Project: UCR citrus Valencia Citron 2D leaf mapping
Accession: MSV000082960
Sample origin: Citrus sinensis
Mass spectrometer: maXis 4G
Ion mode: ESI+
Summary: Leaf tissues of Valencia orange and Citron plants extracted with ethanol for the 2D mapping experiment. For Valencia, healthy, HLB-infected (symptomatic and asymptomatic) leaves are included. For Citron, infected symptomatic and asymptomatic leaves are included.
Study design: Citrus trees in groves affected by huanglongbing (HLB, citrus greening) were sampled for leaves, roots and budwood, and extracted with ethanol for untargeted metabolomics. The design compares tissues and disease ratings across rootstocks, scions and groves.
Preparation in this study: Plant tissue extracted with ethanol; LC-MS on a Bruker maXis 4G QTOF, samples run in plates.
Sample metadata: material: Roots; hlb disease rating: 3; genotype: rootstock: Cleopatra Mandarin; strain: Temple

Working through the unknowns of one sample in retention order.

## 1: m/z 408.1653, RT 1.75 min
++++ (60-100%): m/z 408.1625 [precursor]
+++ (25-60%): m/z 228.0991 [C14H14NO2+] / 246.1110 [C14H16NO3+]
++ (5-25%): m/z 148.0400 / 162.0568 / 174.0540 [C10H8NO2+] / 177.0535 [C10H9O3+] / 186.0530 [C11H8NO2+] / 193.1602 / 227.1248 [C12H19O4+] / 229.1053 / 237.0270 / 245.0731 / 293.0905 / 361.0820 / 365.1153 / 379.0835 / 406.1486
-> Ion formula probably C20H26NO8+. Estimated probability 0.56.

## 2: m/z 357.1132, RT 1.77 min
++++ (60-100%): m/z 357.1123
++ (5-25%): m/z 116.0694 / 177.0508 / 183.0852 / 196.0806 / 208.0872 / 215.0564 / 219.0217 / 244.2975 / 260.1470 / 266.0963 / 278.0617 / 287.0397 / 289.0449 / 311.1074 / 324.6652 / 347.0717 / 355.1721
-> Composition C14H22NaO9+; not identified further. This scan alone may not settle the call.

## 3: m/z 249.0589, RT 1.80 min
++++ (60-100%): m/z 85.0278 [C4H5O2+] / 127.0379 [C6H7O3+]
+++ (25-60%): m/z 105.0176 [C3H5O4+] / 109.0270 [C6H5O2+] / 145.0487 [C6H9O4+] / 231.0504
++ (5-25%): m/z 81.0312 / 87.0063 [C3H3O3+] / 97.0276 [C5H5O2+] / 99.0353 / 110.0326 / 115.0356 / 129.0188 / 147.0297 / 159.0248 / 189.0378 [C7H9O6+ loss of C2H4O2] / 190.0457 / 249.0572 [precursor]
-> [M+H-H2O]+ of C9H14O9; a weak lead is O=C(O)CC(=O)OCC1OC(O)C(O)C(O)C1O or something close to it. This scan alone may not settle the call. Estimated probability 0.57.
Candidates for C9H14O9 [M+H-H2O]+, with the chance of each: 0.57 O=C(O)CC(=O)OCC1OC(O)C(O)C(O)C1O; 0.03 O=CC(O)C(O)C(O)C(O)COC(=O)CC(=O)O; 0.40 other
